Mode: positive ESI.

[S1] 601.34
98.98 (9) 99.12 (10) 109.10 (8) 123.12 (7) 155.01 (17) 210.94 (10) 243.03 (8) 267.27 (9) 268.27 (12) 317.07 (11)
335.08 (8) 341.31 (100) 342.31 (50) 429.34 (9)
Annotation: Likely the lipid LPI 18:0 (C27H53O12P, [M+H]+). RT = 398 s

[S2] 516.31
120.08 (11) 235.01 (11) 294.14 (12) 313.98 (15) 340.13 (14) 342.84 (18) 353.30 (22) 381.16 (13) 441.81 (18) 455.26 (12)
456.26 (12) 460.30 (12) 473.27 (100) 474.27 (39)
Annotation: Tentative composition C24H48NNaO7P+. RT = 397 s

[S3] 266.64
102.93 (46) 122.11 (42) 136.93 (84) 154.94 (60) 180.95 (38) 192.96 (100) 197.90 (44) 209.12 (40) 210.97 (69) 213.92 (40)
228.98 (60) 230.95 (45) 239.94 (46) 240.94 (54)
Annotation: Reads as inorganic or metal-containing ion. RT = 397 s

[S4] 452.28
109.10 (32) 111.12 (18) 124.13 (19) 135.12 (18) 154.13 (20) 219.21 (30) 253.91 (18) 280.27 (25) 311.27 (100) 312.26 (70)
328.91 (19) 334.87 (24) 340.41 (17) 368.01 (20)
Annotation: Tentative composition C21H43NO7P+. RT = 343 s

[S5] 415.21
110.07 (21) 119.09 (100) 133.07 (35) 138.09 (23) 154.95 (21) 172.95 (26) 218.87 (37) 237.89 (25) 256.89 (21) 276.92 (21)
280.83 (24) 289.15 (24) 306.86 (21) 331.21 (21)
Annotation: Tentative composition C24H31O6+. A better scan would help confirm this. RT = 365 s

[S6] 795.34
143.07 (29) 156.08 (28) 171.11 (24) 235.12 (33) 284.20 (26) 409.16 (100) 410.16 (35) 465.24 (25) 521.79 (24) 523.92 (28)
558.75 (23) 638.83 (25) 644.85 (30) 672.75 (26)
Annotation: Tentative composition C44H52NaO12+. This ion alone may not settle the call. RT = 311 s

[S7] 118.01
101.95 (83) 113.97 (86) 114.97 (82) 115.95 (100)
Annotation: Reads as inorganic or metal-containing ion. RT = 110 s

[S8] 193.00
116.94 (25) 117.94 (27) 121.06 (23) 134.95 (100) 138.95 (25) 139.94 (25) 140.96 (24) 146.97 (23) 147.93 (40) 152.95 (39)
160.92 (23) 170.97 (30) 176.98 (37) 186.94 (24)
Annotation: Reads as inorganic or metal-containing ion. RT = 117 s

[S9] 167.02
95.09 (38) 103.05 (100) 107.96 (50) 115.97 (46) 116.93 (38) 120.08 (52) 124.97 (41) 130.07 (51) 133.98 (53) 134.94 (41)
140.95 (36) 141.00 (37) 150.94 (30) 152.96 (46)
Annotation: Reads as inorganic or metal-containing ion. RT = 78 s

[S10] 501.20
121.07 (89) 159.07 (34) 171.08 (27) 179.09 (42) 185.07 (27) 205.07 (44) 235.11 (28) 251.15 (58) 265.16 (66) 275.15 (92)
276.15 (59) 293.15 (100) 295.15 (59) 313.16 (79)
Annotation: [M+H]+ of C25H31F3O5S, probably Fluticasone propionate, CCC(=O)OC1(C(=O)SCF)C(C)CC2C3CC(F)C4=CC(=O)C=CC4(C)C3(F)C(O)CC21C. Class: Steroids and steroid derivatives. RT = 364 s.
Possible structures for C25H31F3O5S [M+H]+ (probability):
Fluticasone propionate, CCC(=O)OC1(C(=O)SCF)C(C)CC2C3CC(F)C4=CC(=O)C=CC4(C)C3(F)C(O)CC21C (0.74)
none of these (0.26)

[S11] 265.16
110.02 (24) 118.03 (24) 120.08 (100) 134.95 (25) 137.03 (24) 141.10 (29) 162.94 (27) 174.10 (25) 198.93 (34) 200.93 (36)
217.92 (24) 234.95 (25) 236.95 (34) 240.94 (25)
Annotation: Tentative composition C14H21N2O3+. A better scan would help confirm this. RT = 133 s

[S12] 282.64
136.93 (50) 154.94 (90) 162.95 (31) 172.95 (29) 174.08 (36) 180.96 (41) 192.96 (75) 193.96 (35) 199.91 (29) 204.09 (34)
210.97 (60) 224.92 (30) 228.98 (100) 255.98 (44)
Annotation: Reads as inorganic or metal-containing ion. RT = 402 s

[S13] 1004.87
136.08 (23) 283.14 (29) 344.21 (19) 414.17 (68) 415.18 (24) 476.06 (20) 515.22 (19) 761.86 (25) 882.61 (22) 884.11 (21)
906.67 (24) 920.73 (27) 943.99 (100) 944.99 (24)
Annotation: Tentative composition C65H114NO6+. A better scan would help confirm this. RT = 341 s

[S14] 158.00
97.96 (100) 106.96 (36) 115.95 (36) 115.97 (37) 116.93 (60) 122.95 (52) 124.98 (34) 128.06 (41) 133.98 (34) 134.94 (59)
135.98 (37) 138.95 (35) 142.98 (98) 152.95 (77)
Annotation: Reads as inorganic or metal-containing ion. RT = 264 s

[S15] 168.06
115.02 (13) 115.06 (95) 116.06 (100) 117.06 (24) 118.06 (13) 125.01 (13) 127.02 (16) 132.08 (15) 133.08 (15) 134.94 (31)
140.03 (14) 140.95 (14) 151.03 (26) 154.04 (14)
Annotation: Ion C9H11ClN+, likely [M+H]+ of C9H10ClN; structure open. RT = 214 s

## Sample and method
Species: Homo sapiens
MS platform: maXis
Sample metadata: material: sputum; method: Bruker maXis qTOF, positive mode, LC-MS/MS; extract: ethyl acetate then methanol; clinical group: cystic fibrosis
Data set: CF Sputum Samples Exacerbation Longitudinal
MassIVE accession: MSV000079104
